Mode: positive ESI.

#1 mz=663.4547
peak_list = [(439.2033,0.12,"C26H32O4P+"),(495.2663,1.00,"C30H40O4P+ loss of C12H24"),(551.3295,0.72,"C34H48O4P+ loss of C8H16"),(607.3920,0.20,"C38H56O4P+ loss of C4H8"),(663.4557,0.02,"C42H64O4P+ (precursor)")]
-> Likely Tris(2,4-di-tert-butylphenyl)phosphate, CC(C)(C)c1ccc(OP(=O)(Oc2ccc(C(C)(C)C)cc2C(C)(C)C)Oc2ccc(C(C)(C)C)cc2C(C)(C)C)c(C(C)(C)C)c1 (C42H63O4P, [M+H]+). It comes off at 81.3 min.
Candidates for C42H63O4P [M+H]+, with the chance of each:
Tris(2,4-di-tert-butylphenyl)phosphate, CC(C)(C)c1ccc(OP(=O)(Oc2ccc(C(C)(C)C)cc2C(C)(C)C)Oc2ccc(C(C)(C)C)cc2C(C)(C)C)c(C(C)(C)C)c1, p=0.80
tris(3,5-ditert-butylphenyl) phosphate, CC(C)(C)c1cc(OP(=O)(Oc2cc(C(C)(C)C)cc(C(C)(C)C)c2)Oc2cc(C(C)(C)C)cc(C(C)(C)C)c2)cc(C(C)(C)C)c1, p=0.04
something else, p=0.16

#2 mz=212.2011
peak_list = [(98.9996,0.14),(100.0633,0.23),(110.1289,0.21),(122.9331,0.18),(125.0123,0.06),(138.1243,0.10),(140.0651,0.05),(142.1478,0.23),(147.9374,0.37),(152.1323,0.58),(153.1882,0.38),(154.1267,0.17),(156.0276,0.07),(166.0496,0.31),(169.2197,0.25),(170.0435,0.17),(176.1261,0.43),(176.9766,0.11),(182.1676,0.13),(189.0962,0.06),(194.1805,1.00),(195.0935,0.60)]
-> Ion formula probably C13H26NO+. This scan alone may not settle the call. Much of the strong signal is not assigned to this ion. It comes off at 81.3 min.

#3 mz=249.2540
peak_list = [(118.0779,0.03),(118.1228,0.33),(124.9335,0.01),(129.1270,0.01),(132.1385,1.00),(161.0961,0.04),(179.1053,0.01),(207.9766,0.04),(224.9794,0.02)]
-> Fragments with one fitting formula: 132.1385 C7H18NO+, 118.1228 C6H16NO+. No formula scored well. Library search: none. It comes off at 81.4 min.

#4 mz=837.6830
peak_list = [(146.9819,0.15,"C2H5NaO4P+"),(184.0737,0.03),(614.6235,0.03),(632.6345,0.02),(654.6161,1.00),(778.6082,0.20,"C44H86NNaO6P+ loss of C3H9N"),(837.6769,0.01,"C47H95N2NaO6P+ (precursor)")]
-> Probably SM 42:1;O2, C47H95N2O6P, as [M+Na]+. It comes off at 81.5 min.

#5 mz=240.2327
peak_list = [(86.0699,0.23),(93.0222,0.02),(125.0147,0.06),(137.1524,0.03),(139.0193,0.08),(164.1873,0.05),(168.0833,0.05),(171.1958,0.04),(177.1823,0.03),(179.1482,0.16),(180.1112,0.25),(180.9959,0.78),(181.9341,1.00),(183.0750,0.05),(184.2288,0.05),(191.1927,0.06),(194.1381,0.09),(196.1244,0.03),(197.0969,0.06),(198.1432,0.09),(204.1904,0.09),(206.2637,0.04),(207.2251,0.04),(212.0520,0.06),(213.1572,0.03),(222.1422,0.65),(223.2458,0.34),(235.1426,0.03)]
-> Ion formula probably C15H30NO+. This scan alone may not settle the call. Much of the strong signal is not assigned to this ion. It comes off at 81.8 min.

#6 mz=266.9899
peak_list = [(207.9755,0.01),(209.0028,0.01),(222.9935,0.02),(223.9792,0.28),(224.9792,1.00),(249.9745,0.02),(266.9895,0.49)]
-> Likely inorganic or metal-containing ion. It comes off at 81.9 min.

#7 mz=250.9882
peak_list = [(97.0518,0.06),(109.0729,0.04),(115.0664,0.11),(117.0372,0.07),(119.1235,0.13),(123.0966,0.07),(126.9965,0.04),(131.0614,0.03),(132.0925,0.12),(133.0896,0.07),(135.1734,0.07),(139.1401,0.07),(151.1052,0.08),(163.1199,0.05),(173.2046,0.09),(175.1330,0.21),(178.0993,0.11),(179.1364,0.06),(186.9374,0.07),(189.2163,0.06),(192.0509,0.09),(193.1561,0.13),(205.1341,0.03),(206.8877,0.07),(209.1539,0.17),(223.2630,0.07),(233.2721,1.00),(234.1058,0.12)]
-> Likely inorganic or metal-containing ion. This scan alone may not settle the call. It comes off at 82.0 min.

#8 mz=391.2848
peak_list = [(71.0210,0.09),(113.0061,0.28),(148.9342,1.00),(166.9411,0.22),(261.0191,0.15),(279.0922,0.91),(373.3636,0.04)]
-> Ion formula probably C24H39O4+. This scan alone may not settle the call. Much of the strong signal is not assigned to this ion. It comes off at 82.0 min.

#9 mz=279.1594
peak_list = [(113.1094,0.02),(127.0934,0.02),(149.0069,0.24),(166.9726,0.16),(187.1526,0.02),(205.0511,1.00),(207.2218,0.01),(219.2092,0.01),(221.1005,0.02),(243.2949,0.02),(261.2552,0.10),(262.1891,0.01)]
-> Composition C16H23O4+; not identified further. This scan alone may not settle the call. Much of the strong signal is not assigned to this ion. It comes off at 82.1 min.

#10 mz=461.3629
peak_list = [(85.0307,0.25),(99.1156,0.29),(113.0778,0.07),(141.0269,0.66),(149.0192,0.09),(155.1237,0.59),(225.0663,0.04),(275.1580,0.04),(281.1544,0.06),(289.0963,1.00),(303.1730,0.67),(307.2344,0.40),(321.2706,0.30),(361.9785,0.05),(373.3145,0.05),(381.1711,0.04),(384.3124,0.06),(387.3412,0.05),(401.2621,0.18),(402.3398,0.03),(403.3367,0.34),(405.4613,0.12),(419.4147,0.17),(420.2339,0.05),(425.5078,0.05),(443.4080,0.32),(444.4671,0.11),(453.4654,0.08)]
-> Composition C29H49O4+; not identified further. This scan alone may not settle the call. Much of the strong signal is not assigned to this ion. It comes off at 82.2 min.

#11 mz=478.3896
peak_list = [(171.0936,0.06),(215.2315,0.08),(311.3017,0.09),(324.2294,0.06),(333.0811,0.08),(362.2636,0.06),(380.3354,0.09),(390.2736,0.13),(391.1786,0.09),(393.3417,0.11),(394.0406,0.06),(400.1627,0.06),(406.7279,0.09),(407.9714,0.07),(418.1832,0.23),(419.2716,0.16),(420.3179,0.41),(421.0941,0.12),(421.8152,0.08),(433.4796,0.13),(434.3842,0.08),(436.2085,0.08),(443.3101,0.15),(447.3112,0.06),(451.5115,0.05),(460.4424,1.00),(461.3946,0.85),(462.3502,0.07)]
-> Ion formula probably C29H52NO4+. Much of the strong signal is not assigned to this ion. It comes off at 82.3 min.

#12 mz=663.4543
peak_list = [(439.2035,0.13,"C26H32O4P+"),(495.2659,1.00,"C30H40O4P+ loss of C12H24"),(551.3291,0.75,"C34H48O4P+ loss of C8H16"),(607.3914,0.20,"C38H56O4P+ loss of C4H8"),(663.4545,0.03,"C42H64O4P+ (precursor)")]
-> Likely Tris(2,4-di-tert-butylphenyl)phosphate, CC(C)(C)c1ccc(OP(=O)(Oc2ccc(C(C)(C)C)cc2C(C)(C)C)Oc2ccc(C(C)(C)C)cc2C(C)(C)C)c(C(C)(C)C)c1 (C42H63O4P, [M+H]+). Class: Organic phosphoric acids and derivatives. It comes off at 82.3 min.
Candidates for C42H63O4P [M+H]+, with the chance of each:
Tris(2,4-di-tert-butylphenyl)phosphate, CC(C)(C)c1ccc(OP(=O)(Oc2ccc(C(C)(C)C)cc2C(C)(C)C)Oc2ccc(C(C)(C)C)cc2C(C)(C)C)c(C(C)(C)C)c1, p=0.80
tris(3,5-ditert-butylphenyl) phosphate, CC(C)(C)c1cc(OP(=O)(Oc2cc(C(C)(C)C)cc(C(C)(C)C)c2)Oc2cc(C(C)(C)C)cc(C(C)(C)C)c2)cc(C(C)(C)C)c1, p=0.04
something else, p=0.16

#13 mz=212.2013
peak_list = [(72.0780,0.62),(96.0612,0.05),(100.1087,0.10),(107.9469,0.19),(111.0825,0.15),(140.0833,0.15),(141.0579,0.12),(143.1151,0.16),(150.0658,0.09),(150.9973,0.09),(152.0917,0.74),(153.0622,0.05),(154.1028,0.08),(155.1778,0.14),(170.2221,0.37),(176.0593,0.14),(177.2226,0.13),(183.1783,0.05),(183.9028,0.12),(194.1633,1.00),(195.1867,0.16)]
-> Composition C13H26NO+; not identified further. This scan alone may not settle the call. Much of the strong signal is not assigned to this ion. It comes off at 82.4 min.

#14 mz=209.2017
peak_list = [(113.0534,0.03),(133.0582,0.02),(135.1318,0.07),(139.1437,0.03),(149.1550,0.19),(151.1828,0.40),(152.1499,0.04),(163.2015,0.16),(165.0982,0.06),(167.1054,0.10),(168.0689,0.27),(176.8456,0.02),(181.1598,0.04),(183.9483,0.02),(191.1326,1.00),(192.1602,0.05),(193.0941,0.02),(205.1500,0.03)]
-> Ion formula probably C13H25N2+. This scan alone may not settle the call. Much of the strong signal is not assigned to this ion. It comes off at 82.4 min.

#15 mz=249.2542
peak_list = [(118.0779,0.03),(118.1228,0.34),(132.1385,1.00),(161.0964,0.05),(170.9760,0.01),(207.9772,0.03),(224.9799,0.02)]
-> Fragments with one fitting formula: 132.1385 C7H18NO+, 118.1228 C6H16NO+. No formula scored well. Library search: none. It comes off at 82.5 min.

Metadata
Organism: Homo sapiens
Mass spectrometer: LTQ Orbitrap Velos
Time: 24 h
Treatment: icMERS-CoV infection
Material: primary lung fibroblasts
Method: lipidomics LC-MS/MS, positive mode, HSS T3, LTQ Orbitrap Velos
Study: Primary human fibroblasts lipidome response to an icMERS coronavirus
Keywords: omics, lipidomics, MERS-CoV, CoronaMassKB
